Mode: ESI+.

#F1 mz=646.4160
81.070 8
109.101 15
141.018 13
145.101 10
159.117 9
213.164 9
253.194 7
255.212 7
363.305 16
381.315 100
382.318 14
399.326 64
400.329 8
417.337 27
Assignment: Assigned ions: 417.337 C27H45O3+, 145.101 C11H13+, 141.018 C6H5O4+, 109.101 C8H13+. Ion C33H60NO11+, likely [M+NH4]+ of C33H56O11; structure open. Observed at 4.7 min.

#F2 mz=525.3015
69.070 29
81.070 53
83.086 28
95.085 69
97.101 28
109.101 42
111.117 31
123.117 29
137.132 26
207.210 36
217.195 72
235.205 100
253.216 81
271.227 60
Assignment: Tentative formulas, best first: C23H45N2O11+ 0.30. Small ions: 109.101 C8H13+, 95.085 C7H11+, 81.070 C6H9+. Observed at 4.7 min.

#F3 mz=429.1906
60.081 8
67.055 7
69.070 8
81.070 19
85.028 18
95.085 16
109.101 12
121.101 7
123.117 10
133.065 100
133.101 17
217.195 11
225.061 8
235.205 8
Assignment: Ion formula probably C24H29O7+. Estimated probability 0.77. Observed at 4.7 min.

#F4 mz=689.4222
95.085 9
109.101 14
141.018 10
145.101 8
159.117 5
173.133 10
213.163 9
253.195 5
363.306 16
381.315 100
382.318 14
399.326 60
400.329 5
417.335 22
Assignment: Small ions: 173.133 C13H17+, 109.101 C8H13+, 95.085 C7H11+. Observed at 4.7 min.

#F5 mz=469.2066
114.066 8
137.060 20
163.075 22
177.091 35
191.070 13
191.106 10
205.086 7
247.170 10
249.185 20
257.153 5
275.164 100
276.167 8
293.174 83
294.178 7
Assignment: Ion C23H33O10+, likely [M+H]+ of C23H32O10; structure open. Estimated probability 0.74. Observed at 4.7 min.
Ranked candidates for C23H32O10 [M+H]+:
COc1cc(OC2OC(C(=O)O)C(O)C(O)C2O)cc2c1C(=O)OC(C)CCCCCCC2 (in silico) 13%
other 87%

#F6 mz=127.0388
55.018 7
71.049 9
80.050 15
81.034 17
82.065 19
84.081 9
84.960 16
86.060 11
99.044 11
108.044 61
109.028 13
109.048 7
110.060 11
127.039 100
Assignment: Mass differences fit H2O to 109.028, CO to 99.044, CH2O2 to 81.034. Small ions: 109.028 C6H5O2+, 99.044 C5H7O2+, 81.034 C5H5O+. Observed at 4.7 min.

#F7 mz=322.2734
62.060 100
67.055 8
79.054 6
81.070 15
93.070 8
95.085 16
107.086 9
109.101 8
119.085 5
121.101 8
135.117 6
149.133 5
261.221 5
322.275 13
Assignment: Assigned ions: 95.085 C7H11+, 62.060 C2H8NO+. Tentatively the lipid NAE 18:3 (C20H35NO2, [M+H]+). Estimated probability 0.97. Observed at 4.7 min.

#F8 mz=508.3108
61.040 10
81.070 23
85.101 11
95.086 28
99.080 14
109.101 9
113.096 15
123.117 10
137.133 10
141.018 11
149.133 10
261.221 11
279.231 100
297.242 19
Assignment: Ion C24H46NO10+, likely [M+NH4]+ of C24H42O10; structure open. A better scan would help confirm this. Estimated probability 0.85. Observed at 4.7 min.
Ranked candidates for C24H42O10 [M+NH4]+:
12-Hydroxy-13-O-glucuronoside-octadec-9Z-enoate, CCCCCC(O)C(CC=CCCCCCCCC(=O)O)OC1OC(C(=O)O)C(O)C(O)C1O 9%
12-O-Glucuronoside-13-hydroxyoctadec-9Z-enoate, CCCCCC(OC1OC(C(=O)O)C(O)C(O)C1O)C(O)CC=CCCCCCCCC(=O)O 9%
9-Hydroxy-10-O-glucuronoside-12Z-octadecenoate, CCCCCC=CCC(OC1OC(C(=O)O)C(O)C(O)C1O)C(O)CCCCCCCC(=O)O 5%
10-Hydroxy-octadec-12Z-enoate-9-glucuronide, CCCCCC=CCC(O)C(CCCCCCCC(=O)O)OC1OC(C(=O)O)C(O)C(O)C1O 4%
other 73%

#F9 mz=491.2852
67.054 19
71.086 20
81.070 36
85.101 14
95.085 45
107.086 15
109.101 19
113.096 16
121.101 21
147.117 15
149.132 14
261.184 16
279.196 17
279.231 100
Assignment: Fragments: 279.231 C18H31O2+, 95.085 C7H11+. Ion C24H43O10+, likely [M+H]+ of C24H42O10; structure open. Estimated probability 0.89. Observed at 4.7 min.
Ranked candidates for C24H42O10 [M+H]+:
12-Hydroxy-13-O-glucuronoside-octadec-9Z-enoate, CCCCCC(O)C(CC=CCCCCCCCC(=O)O)OC1OC(C(=O)O)C(O)C(O)C1O 10%
12-O-Glucuronoside-13-hydroxyoctadec-9Z-enoate, CCCCCC(OC1OC(C(=O)O)C(O)C(O)C1O)C(O)CC=CCCCCCCCC(=O)O 8%
9-Hydroxy-10-O-glucuronoside-12Z-octadecenoate, CCCCCC=CCC(OC1OC(C(=O)O)C(O)C(O)C1O)C(O)CCCCCCCC(=O)O 7%
10-Hydroxy-octadec-12Z-enoate-9-glucuronide, CCCCCC=CCC(O)C(CCCCCCCC(=O)O)OC1OC(C(=O)O)C(O)C(O)C1O 3%
other 72%

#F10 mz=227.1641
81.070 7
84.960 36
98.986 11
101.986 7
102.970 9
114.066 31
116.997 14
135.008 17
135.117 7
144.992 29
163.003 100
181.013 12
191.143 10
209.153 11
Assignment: Ion formula probably C13H23O3+. Possibly formed in the source. Much of the strong signal is not assigned to this ion. Observed at 4.7 min.

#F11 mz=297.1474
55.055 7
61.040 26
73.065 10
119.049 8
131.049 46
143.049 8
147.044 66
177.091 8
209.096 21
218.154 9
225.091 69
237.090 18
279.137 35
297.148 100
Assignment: Fragments: 279.137 C19H19O2+, 225.091 C15H13O2+, 147.044 C9H7O2+, 131.049 C9H7O+. Ion formula probably C19H21O3+. Estimated probability 0.59. Observed at 4.7 min.

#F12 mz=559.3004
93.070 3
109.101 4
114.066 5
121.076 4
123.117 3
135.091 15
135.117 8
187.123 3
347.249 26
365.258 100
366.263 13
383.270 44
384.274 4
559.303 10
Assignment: Fragment formulas: 383.270 C24H35N2O2+, 365.258 C24H33N2O+. Ion formula probably C30H43N2O8+. Estimated probability 0.68. Observed at 4.7 min.

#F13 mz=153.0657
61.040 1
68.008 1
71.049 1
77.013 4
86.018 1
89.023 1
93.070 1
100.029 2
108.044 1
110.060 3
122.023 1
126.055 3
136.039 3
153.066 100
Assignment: Fragments: 136.039 C7H6NO2+, 126.055 C6H8NO2+, 110.060 C6H8NO+, 77.013 C4HN2+. Likely N1-Methyl-2-pyridone-5-carboxamide, Cn1cc(C(N)=O)ccc1=O (C7H8N2O2, [M+H]+). Estimated probability 0.86. Observed at 4.7 min.
Ranked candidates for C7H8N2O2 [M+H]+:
N1-Methyl-2-pyridone-5-carboxamide, Cn1cc(C(N)=O)ccc1=O 86%
other 14%

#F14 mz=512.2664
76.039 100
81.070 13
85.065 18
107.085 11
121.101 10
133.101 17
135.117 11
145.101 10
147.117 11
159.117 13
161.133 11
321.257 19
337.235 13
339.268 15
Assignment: Fragments: 321.257 C24H33+, 85.065 C5H9O+, 76.039 C2H6NO2+. Ion C26H42NO7S+, likely [M+H]+ of C26H41NO7S; structure open. Class: Steroids and steroid derivatives. Estimated probability 0.71. Observed at 4.7 min.
Ranked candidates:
CC(CCC(=O)NCC(=O)O)C1CCC2C3CC=C4CC(OS(=O)(=O)O)CCC4(C)C3CCC12C as [M+H]+ 27%
CC(CCC(=O)NCC(=O)O)C1CCC2C3C(O)CC4CC(OS(=O)(=O)O)CCC4(C)C3CCC12C as [M+H-H2O]+ 5%
other 68%

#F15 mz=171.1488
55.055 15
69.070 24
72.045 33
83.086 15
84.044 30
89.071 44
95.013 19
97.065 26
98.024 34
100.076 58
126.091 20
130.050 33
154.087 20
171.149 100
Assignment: Fragments: 100.076 C5H10NO+, 89.071 C3H9N2O+. Ion formula probably C9H19N2O+. Estimated probability 0.61. Observed at 4.7 min.

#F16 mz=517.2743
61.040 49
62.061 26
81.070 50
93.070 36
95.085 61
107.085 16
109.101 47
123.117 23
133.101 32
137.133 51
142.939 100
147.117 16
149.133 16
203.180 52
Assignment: Ion formula probably C24H41N2O10+. This ion alone may not settle the call. Estimated probability 0.73. Observed at 4.7 min.

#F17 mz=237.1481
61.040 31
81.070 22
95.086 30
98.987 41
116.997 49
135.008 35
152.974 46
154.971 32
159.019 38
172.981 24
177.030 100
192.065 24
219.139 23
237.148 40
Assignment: Fragments: 219.139 C14H19O2+, 95.086 C7H11+, 81.070 C6H9+. Ion formula probably C14H21O3+. Much of the strong signal is not assigned to this ion. Observed at 4.7 min.

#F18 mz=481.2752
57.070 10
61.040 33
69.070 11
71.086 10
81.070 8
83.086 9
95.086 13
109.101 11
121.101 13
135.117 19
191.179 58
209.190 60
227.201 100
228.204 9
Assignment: Tentative formulas, best first: C21H41N2O10+ 0.57. If C21H41N2O10+: peaks explained: 227.201 C14H27O2+, 209.190 C14H25O+, 191.179 C14H23+, 135.117 C10H15+. Observed at 4.7 min.

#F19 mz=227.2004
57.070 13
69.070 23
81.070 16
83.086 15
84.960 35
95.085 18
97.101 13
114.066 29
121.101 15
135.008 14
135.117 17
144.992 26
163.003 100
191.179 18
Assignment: The ion is C14H27O2+. A better scan would help confirm this. Much of the strong signal is not assigned to this ion. Observed at 4.7 min.

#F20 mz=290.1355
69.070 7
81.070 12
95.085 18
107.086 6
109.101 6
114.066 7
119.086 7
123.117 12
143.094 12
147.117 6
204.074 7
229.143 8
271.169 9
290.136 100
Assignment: Assigned ions: 95.085 C7H11+, 81.070 C6H9+. Ion formula probably C14H21NNaO4+. Estimated probability 0.51. Observed at 4.8 min.

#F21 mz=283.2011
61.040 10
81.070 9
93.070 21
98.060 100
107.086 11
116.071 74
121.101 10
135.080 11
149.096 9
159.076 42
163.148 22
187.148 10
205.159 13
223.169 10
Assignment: Ion formula probably C15H27N2O3+. The call may need more than this one scan. Estimated probability 0.54. Observed at 4.8 min.

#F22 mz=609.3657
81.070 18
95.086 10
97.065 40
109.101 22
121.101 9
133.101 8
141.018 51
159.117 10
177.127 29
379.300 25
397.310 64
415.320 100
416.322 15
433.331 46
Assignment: Ion C33H53O10+, likely [M+H]+ of C33H52O10; structure open. Estimated probability 0.88. Observed at 4.8 min.

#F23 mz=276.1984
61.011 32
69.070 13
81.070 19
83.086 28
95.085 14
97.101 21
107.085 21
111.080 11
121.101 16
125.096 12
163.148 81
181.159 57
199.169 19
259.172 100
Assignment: Tentative formulas, best first: C14H30NO2S+ 0.86. If right, neutral C14H29NO2S, [M+H]+. If C14H30NO2S+: peaks explained: 259.172 C14H27O2S+, 181.159 C12H21O+, 163.148 C12H19+. Mass differences fit NH3 to 259.172. Observed at 4.8 min.

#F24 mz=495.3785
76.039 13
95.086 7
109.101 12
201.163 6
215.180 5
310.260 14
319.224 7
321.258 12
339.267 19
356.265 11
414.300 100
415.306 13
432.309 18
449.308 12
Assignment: Ion formula probably C28H51N2O5+. A better scan would help confirm this. Estimated probability 0.73. Observed at 4.8 min.

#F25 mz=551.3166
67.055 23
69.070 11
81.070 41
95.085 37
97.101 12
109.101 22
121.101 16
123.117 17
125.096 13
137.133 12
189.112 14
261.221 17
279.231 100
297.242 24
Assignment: Tentative formulas, best first: C25H47N2O11+ 0.73. If C25H47N2O11+: fragment formulas: 297.242 C18H33O3+, 279.231 C18H31O2+, 109.101 C8H13+, 95.085 C7H11+, 81.070 C6H9+, 67.055 C5H7+. Observed at 4.8 min.

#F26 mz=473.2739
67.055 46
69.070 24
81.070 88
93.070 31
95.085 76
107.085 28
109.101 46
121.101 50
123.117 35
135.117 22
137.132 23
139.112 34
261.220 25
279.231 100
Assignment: Main product ions: 279.231 C18H31O2+, 121.101 C9H13+, 95.085 C7H11+, 81.070 C6H9+. Ion formula probably C24H41O9+. Estimated probability 0.64. Observed at 4.8 min.

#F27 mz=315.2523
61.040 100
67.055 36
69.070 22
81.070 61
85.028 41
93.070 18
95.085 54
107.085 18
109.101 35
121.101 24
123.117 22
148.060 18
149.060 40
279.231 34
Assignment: Main product ions: 95.085 C7H11+, 85.028 C4H5O2+, 81.070 C6H9+, 67.055 C5H7+. Ion C18H35O4+, likely [M+H]+ of C18H34O4; structure open. Estimated probability 0.80. Observed at 4.8 min.

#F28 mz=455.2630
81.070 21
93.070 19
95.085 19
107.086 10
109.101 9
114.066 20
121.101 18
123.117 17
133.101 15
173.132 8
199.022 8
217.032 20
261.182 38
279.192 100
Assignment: The ion is C24H39O8+. A better scan would help confirm this. Observed at 4.8 min.

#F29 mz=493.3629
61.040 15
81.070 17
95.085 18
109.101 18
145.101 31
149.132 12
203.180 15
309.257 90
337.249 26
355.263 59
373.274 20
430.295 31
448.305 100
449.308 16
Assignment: Fragments: 448.305 C26H42NO5+, 430.295 C26H40NO4+, 373.274 C24H37O3+, 337.249 C19H33N2O3+, 145.101 C11H13+, 95.085 C7H11+. Ion C28H49N2O5+, likely [M+NH4]+ of C28H45NO5; structure open. Estimated probability 0.78. Observed at 4.8 min.

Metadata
Source: Homo sapiens
Instrument: Q Exactive
Method: C18 RP-UHPLC, positive mode, Q Exactive
Material: urine
Clinical group: no diabetes, overweight
Data set: IIN - Seed Urine Data
Tags: Urine, Diabetes, Human
